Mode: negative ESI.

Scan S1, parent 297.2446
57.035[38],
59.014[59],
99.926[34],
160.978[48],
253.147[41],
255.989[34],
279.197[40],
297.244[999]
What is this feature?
Tentative composition C18H33O3-. The spectrum may be mixed. Eluted at 187 s. Energy setting: 28.

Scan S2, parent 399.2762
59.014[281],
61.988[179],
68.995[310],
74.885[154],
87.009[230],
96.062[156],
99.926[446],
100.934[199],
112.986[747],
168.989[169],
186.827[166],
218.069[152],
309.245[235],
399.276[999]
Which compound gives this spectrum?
Tentative composition C22H39O6-. Another ion of the same compound would help confirm this. Much of the strong signal is not assigned to this ion. The spectrum may be mixed. Eluted at 188 s. Energy setting: 28.

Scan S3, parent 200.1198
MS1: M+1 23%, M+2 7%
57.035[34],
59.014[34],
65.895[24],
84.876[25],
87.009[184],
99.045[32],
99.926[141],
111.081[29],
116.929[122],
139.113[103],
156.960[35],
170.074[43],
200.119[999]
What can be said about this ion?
Low-mass fragments fit 139.113 C9H15O-. Eluted at 188 s. Energy setting: 28.

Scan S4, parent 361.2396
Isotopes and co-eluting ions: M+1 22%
57.035[47] <C3H5O->,
59.014[95] <C2H3O2->,
73.029[181] <C3H5O2->,
97.066[44] <C6H9O->,
99.046[86] <C5H7O2->,
112.986[73],
149.134[47] <C11H17->,
153.092[503] <C9H13O2->,
167.107[45] <C10H15O2->,
215.142[77],
300.951[44],
315.143[50],
343.228[70] <C22H31O3- (loss of H2O)>,
361.239[999] <precursor>
Which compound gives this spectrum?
Likely formula C22H34O4 ([M-H]-, ion C22H33O4-). Class: Fatty Acyls. Confidence 0.92. Eluted at 188 s. Energy setting: 28.

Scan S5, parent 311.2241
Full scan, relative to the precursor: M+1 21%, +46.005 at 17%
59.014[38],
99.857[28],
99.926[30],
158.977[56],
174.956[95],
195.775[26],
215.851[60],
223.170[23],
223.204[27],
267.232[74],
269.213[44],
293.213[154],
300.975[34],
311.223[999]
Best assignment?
Tentative composition C18H31O4-. Eluted at 188 s. Energy setting: 28.

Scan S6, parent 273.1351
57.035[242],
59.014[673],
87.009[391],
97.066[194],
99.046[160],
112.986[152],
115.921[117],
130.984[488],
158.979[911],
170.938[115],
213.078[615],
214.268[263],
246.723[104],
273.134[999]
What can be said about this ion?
The ion is C13H21O6-. This scan alone may not settle the call. The spectrum may be mixed. Eluted at 189 s. Energy setting: 28.

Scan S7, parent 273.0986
57.035[228] <C3H5O->,
59.014[774] <C2H3O2->,
87.009[362] <C3H3O3->,
97.066[102] <C6H9O->,
99.045[196] <C5H7O2->,
100.114[103],
113.061[141] <C6H9O2->,
114.988[109],
130.984[387],
158.979[999],
169.087[141] <C9H13O3->,
213.077[699] <C10H13O5- (loss of C2H4O2)>,
273.097[673] <precursor>
Which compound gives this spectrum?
The ion is C12H17O7-. Confidence 0.92. The spectrum may be mixed. Eluted at 189 s. Energy setting: 28.

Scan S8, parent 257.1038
57.035[711] <C3H5O->,
59.014[705] <C2H3O2->,
87.009[595] <C3H3O3->,
99.046[325] <C5H7O2->,
116.929[437],
137.061[405] <C8H9O2->,
153.093[652] <C9H13O2->,
195.176[483],
197.082[430] <C10H13O4- (loss of C2H4O2)>,
210.950[308],
215.955[324],
219.845[358],
221.843[659],
257.104[999] <precursor>
Best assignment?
The ion is C12H17O6-. This scan alone may not settle the call. Confidence 0.97. The spectrum may be mixed. Eluted at 190 s. Energy setting: 28.

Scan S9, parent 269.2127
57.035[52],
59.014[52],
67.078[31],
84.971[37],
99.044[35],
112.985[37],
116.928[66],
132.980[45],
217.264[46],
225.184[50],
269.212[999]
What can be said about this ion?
Tentative composition C16H29O3-. The spectrum may be mixed. Eluted at 190 s. Energy setting: 28.

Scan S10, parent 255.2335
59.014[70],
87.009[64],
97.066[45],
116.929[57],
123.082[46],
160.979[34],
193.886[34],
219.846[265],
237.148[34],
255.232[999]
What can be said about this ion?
Tentative composition C16H31O2-. The spectrum may be mixed. Eluted at 190 s. Energy setting: 28.

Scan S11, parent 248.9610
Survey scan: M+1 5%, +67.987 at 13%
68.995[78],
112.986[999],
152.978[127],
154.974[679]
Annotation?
Reads as inorganic or metal-containing ion. Confidence 0.80. Eluted at 192 s. Energy setting: 28.

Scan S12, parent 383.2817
59.014[132] <C2H3O2->,
68.994[72],
100.115[65],
112.986[295],
217.266[116],
226.765[59],
300.961[80],
321.280[279] <C21H37O2- (loss of CH2O3)>,
365.271[360] <C22H37O4- (loss of H2O)>,
383.283[999] <precursor>
Best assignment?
The ion is C22H39O5-. This scan alone may not settle the call. Confidence 0.97. The spectrum may be mixed. Eluted at 192 s. Energy setting: 28.

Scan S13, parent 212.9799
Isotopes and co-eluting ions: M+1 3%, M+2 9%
57.035[23],
118.925[197],
125.097[21],
139.113[33],
151.114[49],
168.990[999] <C3F7- (loss of CO2)>,
169.087[48],
169.124[63],
177.903[27]
Identity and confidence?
Likely PFBA, O=C(O)C(F)(F)C(F)(F)C(F)(F)F or a close isomer (C4HF7O2, [M-H]-). Class: Alkyl halides. Confidence 0.84. Eluted at 192 s. Energy setting: 28.
Structure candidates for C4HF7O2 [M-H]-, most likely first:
  PFBA, O=C(O)C(F)(F)C(F)(F)C(F)(F)F: 48%
  other: 52%

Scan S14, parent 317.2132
57.035[106] <C3H5O->,
59.014[209] <C2H3O2->,
87.009[168] <C3H3O3->,
97.067[69] <C6H9O->,
99.046[111] <C5H7O2->,
112.986[184],
207.139[474] <C13H19O2->,
215.180[110] <C16H23->,
255.212[173] <C19H27- (loss of CH2O3)>,
271.118[152],
273.224[68] <C19H29O- (loss of CO2)>,
299.203[164] <C20H27O2- (loss of H2O)>,
300.969[85],
317.212[999] <precursor>
Best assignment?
Likely formula C20H30O3 ([M-H]-, ion C20H29O3-). Confidence 0.77. The spectrum may be mixed. Eluted at 193 s. Energy setting: 28.

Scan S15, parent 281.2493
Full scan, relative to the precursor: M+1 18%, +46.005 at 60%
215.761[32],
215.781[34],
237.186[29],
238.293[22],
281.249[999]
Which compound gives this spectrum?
The ion is C18H33O2-. Eluted at 193 s. Energy setting: 28.

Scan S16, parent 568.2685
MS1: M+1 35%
61.988[43],
68.995[22],
78.959[118] <O3P->,
96.970[28],
112.986[41],
152.996[999] <C3H6O5P->,
171.006[35],
481.236[118] <C25H38O7P- (loss of C3H5NO2)>,
568.269[195] <precursor>
Which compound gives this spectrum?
A weak lead: LPS 22:6, C28H44NO9P, [M-H]-. Confidence 0.54. Eluted at 193 s. Energy setting: 28.

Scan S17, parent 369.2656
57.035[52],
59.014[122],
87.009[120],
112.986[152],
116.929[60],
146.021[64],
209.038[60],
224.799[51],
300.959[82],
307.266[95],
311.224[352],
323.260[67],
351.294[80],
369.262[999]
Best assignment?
Low-mass fragments fit 87.009 C3H3O3-, 59.014 C2H3O2-, 57.035 C3H5O-. The spectrum may be mixed. Eluted at 194 s. Energy setting: 28.

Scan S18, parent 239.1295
57.035[142] <C3H5O->,
59.014[89] <C2H3O2->,
68.995[343],
101.061[71] <C5H9O2->,
111.046[87] <C6H7O2->,
112.986[949],
135.082[156] <C9H11O->,
151.113[106] <C10H15O- (loss of C3H4O3)>,
154.064[236] <C8H10O3-•>,
167.145[71] <C11H19O- (loss of C2O3)>,
195.103[85] <C11H15O3- (loss of C2H4O)>,
195.139[999] <C12H19O2- (loss of CO2)>,
217.273[106],
239.130[270] <precursor>
What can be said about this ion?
Tentative composition C13H19O4-. Confidence 0.75. The spectrum may be mixed. Eluted at 194 s. Energy setting: 28.

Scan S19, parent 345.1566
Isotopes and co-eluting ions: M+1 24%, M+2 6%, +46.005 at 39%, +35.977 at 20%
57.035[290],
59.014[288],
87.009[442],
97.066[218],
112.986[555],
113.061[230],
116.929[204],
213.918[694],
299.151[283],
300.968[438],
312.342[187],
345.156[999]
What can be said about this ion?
Tentative composition C16H25O8-. The call may need more than this one scan. Eluted at 195 s. Energy setting: 28.

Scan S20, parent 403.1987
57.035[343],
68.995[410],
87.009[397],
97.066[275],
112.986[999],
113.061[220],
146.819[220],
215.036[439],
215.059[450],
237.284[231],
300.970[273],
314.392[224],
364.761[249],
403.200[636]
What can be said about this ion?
Low-mass fragments fit 113.061 C6H9O2-, 97.066 C6H9O-, 87.009 C3H3O3-, 57.035 C3H5O-. The spectrum may be mixed. Eluted at 195 s. Energy setting: 28.

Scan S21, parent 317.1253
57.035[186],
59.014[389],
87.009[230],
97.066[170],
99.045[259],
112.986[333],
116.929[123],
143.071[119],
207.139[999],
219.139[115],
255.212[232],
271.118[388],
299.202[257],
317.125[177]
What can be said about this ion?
Low-mass fragments fit 99.045 C5H7O2-, 97.066 C6H9O-, 87.009 C3H3O3-, 59.014 C2H3O2-, 57.035 C3H5O-. The spectrum may be mixed. Eluted at 195 s. Energy setting: 28.

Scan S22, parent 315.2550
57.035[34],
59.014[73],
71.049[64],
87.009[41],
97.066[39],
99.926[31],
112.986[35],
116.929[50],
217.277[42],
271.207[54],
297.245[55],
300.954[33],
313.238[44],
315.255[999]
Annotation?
Likely formula C18H36O4 ([M-H]-, ion C18H35O4-). The spectrum may be mixed. Eluted at 196 s. Energy setting: 28.

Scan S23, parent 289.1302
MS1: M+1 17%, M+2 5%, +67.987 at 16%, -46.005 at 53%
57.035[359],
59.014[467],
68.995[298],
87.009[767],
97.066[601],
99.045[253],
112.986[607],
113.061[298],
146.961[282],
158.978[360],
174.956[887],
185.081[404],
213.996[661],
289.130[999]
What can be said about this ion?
Probably not a sample metabolite as such: magnesium adduct ion, MgC12H24NO3Cl-. Confidence 0.54. Eluted at 196 s. Energy setting: 28.

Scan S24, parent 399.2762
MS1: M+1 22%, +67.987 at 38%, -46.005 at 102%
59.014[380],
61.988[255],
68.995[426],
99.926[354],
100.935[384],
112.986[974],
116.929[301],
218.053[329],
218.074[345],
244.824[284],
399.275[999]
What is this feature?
The ion is C22H39O6-. Another ion of the same compound would help confirm this. Much of the strong signal is not assigned to this ion. Eluted at 196 s. Energy setting: 28.

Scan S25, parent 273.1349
57.035[219] <C3H5O->,
59.014[793] <C2H3O2->,
87.009[348] <C3H3O3->,
97.066[107] <C6H9O->,
99.045[183] <C5H7O2->,
112.986[115],
113.061[135] <C6H9O2->,
116.929[113],
125.062[100] <C7H9O2->,
130.984[290],
158.979[782],
169.086[96],
213.077[766] <C10H13O5- (loss of C3H8O)>,
273.136[999] <precursor>
What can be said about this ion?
Tentative composition C13H21O6-. Confidence 0.51. The spectrum may be mixed. Eluted at 197 s. Energy setting: 28.

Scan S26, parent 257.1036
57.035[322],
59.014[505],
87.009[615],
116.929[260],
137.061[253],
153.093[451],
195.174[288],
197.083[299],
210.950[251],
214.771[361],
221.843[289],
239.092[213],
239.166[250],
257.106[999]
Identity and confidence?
Losses from the precursor: C2H4O2 to 197.083. Candidate ion formulas, none certain: C12H17O6- (score 0.87, explains 57%). If C12H17O6-: fragment formulas: 197.083 C10H13O4-, 153.093 C9H13O2-, 137.061 C8H9O2-, 87.009 C3H3O3-, 59.014 C2H3O2-, 57.035 C3H5O-. The spectrum may be mixed. Eluted at 198 s. Energy setting: 28.

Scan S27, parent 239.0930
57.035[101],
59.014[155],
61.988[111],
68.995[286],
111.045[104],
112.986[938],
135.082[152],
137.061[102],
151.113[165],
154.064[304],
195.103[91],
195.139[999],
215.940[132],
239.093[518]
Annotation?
The ion is C12H15O5-. Much of the strong signal is not assigned to this ion. The spectrum may be mixed. Eluted at 198 s. Energy setting: 28.

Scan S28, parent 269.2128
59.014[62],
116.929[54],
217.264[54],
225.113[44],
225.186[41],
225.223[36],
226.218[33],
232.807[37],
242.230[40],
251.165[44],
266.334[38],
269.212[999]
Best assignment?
Tentative composition C16H29O3-. The spectrum may be mixed. Eluted at 198 s. Energy setting: 28.

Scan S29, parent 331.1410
57.035[559] <C3H5O->,
59.014[558] <C2H3O2->,
73.103[329] <C5H13->,
87.009[597] <C3H3O3->,
99.045[882] <C5H7O2->,
111.046[396] <C6H7O2->,
112.986[999],
133.099[304],
143.071[337] <C7H11O3->,
170.818[275],
300.956[430],
331.138[375] <precursor>
Annotation?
Tentative composition C15H23O8-. The call may need more than this one scan. Confidence 0.66. The spectrum may be mixed. Eluted at 198 s. Energy setting: 28.

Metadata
Sample origin: Mus musculus
Acquired on: Thermo Q Exactive HF hybrid Orbitrap
Study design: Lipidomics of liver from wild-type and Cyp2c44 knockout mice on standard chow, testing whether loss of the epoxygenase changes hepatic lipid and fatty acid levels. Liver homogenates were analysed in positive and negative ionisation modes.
Material: liver
Medium: standard chow diet
Data set: Untargeted lipidomics of WT and Cyp2c44(-/-) mice liver.
Repository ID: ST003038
